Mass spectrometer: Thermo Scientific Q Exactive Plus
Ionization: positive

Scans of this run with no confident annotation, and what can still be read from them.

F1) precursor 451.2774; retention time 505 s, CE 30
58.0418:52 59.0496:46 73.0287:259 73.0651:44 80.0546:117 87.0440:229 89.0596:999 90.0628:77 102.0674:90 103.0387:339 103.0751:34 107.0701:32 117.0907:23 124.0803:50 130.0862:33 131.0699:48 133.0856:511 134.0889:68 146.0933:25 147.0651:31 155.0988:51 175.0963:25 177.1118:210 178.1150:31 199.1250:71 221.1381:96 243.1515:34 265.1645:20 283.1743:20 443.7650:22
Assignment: Fragments with one fitting formula: 103.0387 C4H7O3+, 89.0596 C4H9O2+, 87.0440 C4H7O2+, 73.0287 C3H5O2+. Formula: undetermined. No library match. The spectrum may be mixed.

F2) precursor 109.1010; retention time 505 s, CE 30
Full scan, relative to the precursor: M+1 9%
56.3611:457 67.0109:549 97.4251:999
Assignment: Best ion formula, uncertain: C8H13+. May be an in-source fragment. Much of the strong signal is not assigned to this ion.

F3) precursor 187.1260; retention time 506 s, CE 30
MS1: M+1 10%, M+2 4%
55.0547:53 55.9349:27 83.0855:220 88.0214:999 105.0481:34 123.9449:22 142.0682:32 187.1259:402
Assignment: [M+H]+ of C9H18N2S; a weak lead is 3-cyclohexyl-1,1-dimethylthiourea, CN(C)C(=S)NC1CCCCC1 or something close to it.
Peak assignments: m/z 187.1259 C9H19N2S+ (precursor) | m/z 88.0214 C3H6NS+ | m/z 83.0855 C6H11+ | m/z 55.0547 C4H7+
Ranked candidates for C9H18N2S [M+H]+: 47% 3-cyclohexyl-1,1-dimethylthiourea, CN(C)C(=S)NC1CCCCC1 | 53% not listed

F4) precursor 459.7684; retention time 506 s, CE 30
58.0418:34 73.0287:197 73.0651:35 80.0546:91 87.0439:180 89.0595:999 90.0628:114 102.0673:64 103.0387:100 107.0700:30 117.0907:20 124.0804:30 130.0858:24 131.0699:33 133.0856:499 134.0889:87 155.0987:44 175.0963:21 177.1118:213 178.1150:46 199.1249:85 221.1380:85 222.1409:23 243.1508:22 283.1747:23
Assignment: Fragments with one fitting formula: 103.0387 C4H7O3+, 89.0595 C4H9O2+, 87.0439 C4H7O2+, 73.0287 C3H5O2+. Formula: undetermined. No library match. The spectrum may be mixed.

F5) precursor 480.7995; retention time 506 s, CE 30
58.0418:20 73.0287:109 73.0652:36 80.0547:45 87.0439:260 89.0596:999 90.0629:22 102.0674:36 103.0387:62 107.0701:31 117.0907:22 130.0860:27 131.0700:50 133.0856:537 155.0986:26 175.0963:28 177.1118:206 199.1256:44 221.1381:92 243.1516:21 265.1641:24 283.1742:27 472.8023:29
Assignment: Fragments with one fitting formula: 131.0700 C6H11O3+, 103.0387 C4H7O3+, 89.0596 C4H9O2+, 87.0439 C4H7O2+, 73.0287 C3H5O2+. Formula: undetermined. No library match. The spectrum may be mixed.

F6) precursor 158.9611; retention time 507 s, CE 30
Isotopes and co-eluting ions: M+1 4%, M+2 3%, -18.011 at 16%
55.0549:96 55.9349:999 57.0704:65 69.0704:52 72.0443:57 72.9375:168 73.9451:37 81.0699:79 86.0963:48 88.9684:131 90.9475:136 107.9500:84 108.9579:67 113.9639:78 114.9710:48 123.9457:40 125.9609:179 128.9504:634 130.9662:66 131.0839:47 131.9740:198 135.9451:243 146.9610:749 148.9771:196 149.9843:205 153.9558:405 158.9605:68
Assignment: Likely inorganic or metal-containing ion.

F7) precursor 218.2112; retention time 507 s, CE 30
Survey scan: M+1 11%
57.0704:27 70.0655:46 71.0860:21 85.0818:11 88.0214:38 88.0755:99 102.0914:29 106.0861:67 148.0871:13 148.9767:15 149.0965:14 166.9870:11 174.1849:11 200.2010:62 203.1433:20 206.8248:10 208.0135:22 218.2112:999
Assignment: Tentatively 2-[2-hydroxyethyl(octyl)amino]ethanol, CCCCCCCCN(CCO)CCO (C12H27NO2, [M+H]+).
Peak assignments: m/z 218.2112 C12H28NO2+ (precursor) | m/z 200.2010 C12H26NO+ | m/z 174.1849 C10H24NO+ | m/z 106.0861 C4H12NO2+ | m/z 102.0914 C5H12NO+ | m/z 88.0755 C4H10NO+ | m/z 71.0860 C5H11+ | m/z 70.0655 C4H8N+ | m/z 57.0704 C4H9+
Ranked candidates: 57% 2-[2-hydroxyethyl(octyl)amino]ethanol, CCCCCCCCN(CCO)CCO as [M+H]+ | 7% Dodecanoic acid, CCCCCCCCCCCC(=O)O as [M+NH4]+ | 36% not listed

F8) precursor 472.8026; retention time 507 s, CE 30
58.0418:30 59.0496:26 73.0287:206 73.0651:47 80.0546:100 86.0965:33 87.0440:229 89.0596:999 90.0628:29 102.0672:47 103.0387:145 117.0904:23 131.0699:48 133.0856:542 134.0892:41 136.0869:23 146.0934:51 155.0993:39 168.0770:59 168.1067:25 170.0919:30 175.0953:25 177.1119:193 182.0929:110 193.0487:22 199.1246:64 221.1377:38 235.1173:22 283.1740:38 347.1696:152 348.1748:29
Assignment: Fragments with one fitting formula: 103.0387 C4H7O3+, 89.0596 C4H9O2+, 87.0440 C4H7O2+, 73.0287 C3H5O2+. Formula: undetermined. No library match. The spectrum may be mixed.

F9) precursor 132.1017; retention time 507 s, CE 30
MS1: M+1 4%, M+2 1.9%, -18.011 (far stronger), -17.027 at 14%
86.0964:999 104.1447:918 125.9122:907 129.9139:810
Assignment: C6H14NO2+; most likely C6H13NO2 as [M+H]+. No structure assigned. Much of the strong signal is not assigned to this ion.

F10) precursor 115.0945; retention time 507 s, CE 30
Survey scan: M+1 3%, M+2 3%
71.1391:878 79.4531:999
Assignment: Best ion formula, uncertain: C6H12NO+. The selected precursor is its M+1 isotope peak.

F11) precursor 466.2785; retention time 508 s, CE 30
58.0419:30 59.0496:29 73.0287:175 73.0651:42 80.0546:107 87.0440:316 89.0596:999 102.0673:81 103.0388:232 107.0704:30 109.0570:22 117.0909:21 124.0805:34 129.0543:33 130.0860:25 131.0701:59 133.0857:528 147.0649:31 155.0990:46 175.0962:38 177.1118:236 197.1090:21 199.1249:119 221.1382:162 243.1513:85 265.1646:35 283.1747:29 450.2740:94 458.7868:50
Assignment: Fragments with one fitting formula: 131.0701 C6H11O3+, 103.0388 C4H7O3+, 89.0596 C4H9O2+, 87.0440 C4H7O2+, 73.0287 C3H5O2+. Tentative formulas, best first: C25H40NO7+ 0.45. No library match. The spectrum may be mixed.

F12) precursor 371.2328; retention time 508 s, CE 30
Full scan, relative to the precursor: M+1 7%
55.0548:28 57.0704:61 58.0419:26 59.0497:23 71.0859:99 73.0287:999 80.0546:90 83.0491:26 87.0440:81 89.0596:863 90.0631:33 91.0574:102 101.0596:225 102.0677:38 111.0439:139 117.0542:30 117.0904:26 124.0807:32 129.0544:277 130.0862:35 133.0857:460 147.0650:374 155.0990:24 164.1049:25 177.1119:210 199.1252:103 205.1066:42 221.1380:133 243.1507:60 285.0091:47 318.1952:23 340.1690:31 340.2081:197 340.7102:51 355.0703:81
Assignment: Likely multiply charged ion. This ion alone may not settle the call.

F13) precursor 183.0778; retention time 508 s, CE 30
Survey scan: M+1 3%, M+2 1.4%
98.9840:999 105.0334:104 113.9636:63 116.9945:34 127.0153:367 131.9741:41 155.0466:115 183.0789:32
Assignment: [M+H]+ of C6H15O4P; probably Triethyl phosphate, CCOP(=O)(OCC)OCC or a near isomer.
Peak assignments: m/z 183.0789 C6H16O4P+ (precursor) | m/z 155.0466 C4H12O4P+ | m/z 127.0153 C2H8O4P+ | m/z 98.9840 H4O4P+
Ranked candidates for C6H15O4P [M+H]+: 48% Triethyl phosphate, CCOP(=O)(OCC)OCC | 52% not listed

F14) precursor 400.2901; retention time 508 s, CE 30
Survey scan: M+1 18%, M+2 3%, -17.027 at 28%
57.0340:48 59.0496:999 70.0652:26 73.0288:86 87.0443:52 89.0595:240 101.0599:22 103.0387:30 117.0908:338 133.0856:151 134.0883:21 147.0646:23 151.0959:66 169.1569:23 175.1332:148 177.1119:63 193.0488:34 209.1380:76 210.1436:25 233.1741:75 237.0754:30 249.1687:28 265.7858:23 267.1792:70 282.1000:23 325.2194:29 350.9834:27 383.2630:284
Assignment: C18H42NO8+; most likely C18H38O8 as [M+NH4]+. No structure assigned.
Peak assignments: m/z 383.2630 C18H39O8+ | m/z 267.1792 C12H27O6+ | m/z 209.1380 C9H21O5+ | m/z 177.1119 C8H17O4+ | m/z 175.1332 C9H19O3+ | m/z 151.0959 C6H15O4+ | m/z 117.0908 C6H13O2+ | m/z 89.0595 C4H9O2+ | m/z 87.0443 C4H7O2+ | m/z 73.0288 C3H5O2+ | m/z 59.0496 C3H7O+ | m/z 57.0340 C3H5O+
Ranked candidates for C18H38O8 [M+NH4]+: 17% CC(CO)OCC(C)OCC(C)OCC(C)OCCOCCOCCO (in silico) | 83% not listed

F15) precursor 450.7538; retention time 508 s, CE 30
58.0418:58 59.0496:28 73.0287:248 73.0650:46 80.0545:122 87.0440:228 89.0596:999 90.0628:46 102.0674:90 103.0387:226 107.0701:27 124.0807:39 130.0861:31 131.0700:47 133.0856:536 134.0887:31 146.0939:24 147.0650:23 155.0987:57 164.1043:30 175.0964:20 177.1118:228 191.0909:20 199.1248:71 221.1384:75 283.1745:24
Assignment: Fragments with one fitting formula: 103.0387 C4H7O3+, 89.0596 C4H9O2+, 87.0440 C4H7O2+, 73.0287 C3H5O2+. Formula: undetermined. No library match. The spectrum may be mixed.

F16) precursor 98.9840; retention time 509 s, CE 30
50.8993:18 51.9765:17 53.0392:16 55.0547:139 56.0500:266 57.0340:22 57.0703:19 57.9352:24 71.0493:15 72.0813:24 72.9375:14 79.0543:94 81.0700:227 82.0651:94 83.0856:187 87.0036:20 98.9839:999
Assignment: Ion formula H4O4P+; adduct and structure open. May be an in-source fragment. The spectrum may be mixed.
